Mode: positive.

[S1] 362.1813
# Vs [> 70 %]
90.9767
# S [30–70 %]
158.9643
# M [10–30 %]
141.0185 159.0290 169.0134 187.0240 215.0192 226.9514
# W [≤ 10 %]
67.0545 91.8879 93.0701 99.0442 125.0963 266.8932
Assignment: Tentative composition C16H28NO8+. The call may need more than this one scan. Some main peaks are unassigned, so the spectrum may be mixed. Retention 4.4 min.

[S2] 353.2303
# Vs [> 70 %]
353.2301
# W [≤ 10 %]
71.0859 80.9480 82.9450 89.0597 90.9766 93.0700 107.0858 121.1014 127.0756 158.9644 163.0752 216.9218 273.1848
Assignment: Tentative composition C18H34NaO5+. A better scan would help confirm this. Retention 4.4 min.

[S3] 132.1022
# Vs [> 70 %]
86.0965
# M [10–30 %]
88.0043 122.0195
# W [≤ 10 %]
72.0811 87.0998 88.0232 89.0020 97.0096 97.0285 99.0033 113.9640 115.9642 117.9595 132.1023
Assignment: [M+H]+ of C6H13NO2; a weak lead is Leucine, CC(C)CC(N)C(=O)O or something close to it. Class: Carboxylic acids and derivatives. (p = 0.66). Retention 4.4 min.
Possible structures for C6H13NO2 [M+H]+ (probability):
  Leucine, CC(C)CC(N)C(=O)O, p=66%
  Isoleucine, CCC(C)C(N)C(=O)O, p=8%
  something else, p=26%
Annotated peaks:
  m/z 132.1023 C6H14NO2+ precursor
  m/z 86.0965 C5H12N+
  m/z 72.0811 C4H10N+

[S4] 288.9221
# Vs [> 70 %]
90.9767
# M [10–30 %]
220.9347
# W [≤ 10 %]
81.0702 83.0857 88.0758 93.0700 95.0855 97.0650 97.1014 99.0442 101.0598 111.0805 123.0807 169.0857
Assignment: Likely inorganic or metal-containing ion. A better scan would help confirm this. (p = 0.78). Retention 4.5 min.

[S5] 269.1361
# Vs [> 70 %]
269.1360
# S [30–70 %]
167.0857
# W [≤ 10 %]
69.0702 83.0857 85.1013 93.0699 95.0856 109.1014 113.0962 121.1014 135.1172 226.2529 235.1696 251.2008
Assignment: Tentative composition C12H22NaO5+. (p = 0.59). Retention 4.5 min.
Annotated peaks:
  m/z 269.1360 C12H22NaO5+ precursor
  m/z 135.1172 C10H15+
  m/z 121.1014 C9H13+
  m/z 113.0962 C7H13O+
  m/z 109.1014 C8H13+
  m/z 95.0856 C7H11+
  m/z 93.0699 C7H9+
  m/z 85.1013 C6H13+
  m/z 83.0857 C6H11+
  m/z 69.0702 C5H9+

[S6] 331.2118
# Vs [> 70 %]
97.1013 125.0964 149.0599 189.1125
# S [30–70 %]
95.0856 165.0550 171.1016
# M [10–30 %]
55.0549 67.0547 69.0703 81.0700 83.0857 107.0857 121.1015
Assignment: Likely formula C17H30O6 ([M+H]+, ion C17H31O6+). (p = 0.72). Retention 4.4 min.
Annotated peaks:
  m/z 189.1125 C9H17O4+
  m/z 171.1016 C9H15O3+
  m/z 165.0550 C9H9O3+
  m/z 149.0599 C9H9O2+
  m/z 125.0964 C8H13O+
  m/z 121.1015 C9H13+
  m/z 107.0857 C8H11+
  m/z 97.1013 C7H13+
  m/z 95.0856 C7H11+
  m/z 83.0857 C6H11+
  m/z 81.0700 C6H9+
  m/z 69.0703 C5H9+
  m/z 67.0547 C5H7+
  m/z 55.0549 C4H7+

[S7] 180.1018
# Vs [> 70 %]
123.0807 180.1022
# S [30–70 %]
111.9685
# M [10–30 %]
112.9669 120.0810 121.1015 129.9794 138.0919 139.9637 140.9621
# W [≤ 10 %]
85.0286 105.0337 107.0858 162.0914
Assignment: Tentative composition C10H14NO2+. (p = 0.65). Retention 4.5 min.
Possible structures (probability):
  CC(=O)OCCc1cccc[n+]1C as [M]+ (in silico), p=12%
  Xylylcarb, CNC(=O)Oc1ccc(C)c(C)c1 as [M+H]+, p=4%
  something else, p=84%
Annotated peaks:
  m/z 180.1022 C10H14NO2+ precursor
  m/z 162.0914 C10H12NO+
  m/z 138.0919 C8H12NO+
  m/z 123.0807 C8H11O+
  m/z 121.1015 C9H13+
  m/z 120.0810 C8H10N+
  m/z 107.0858 C8H11+
  m/z 105.0337 C7H5O+
  m/z 85.0286 C4H5O2+

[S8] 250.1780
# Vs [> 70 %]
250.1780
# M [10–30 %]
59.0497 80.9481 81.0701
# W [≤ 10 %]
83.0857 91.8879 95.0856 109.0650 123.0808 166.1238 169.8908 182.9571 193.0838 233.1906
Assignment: Composition C13H25NNaO2+; not identified further. Another ion of the same compound would help confirm this. Retention 4.4 min.

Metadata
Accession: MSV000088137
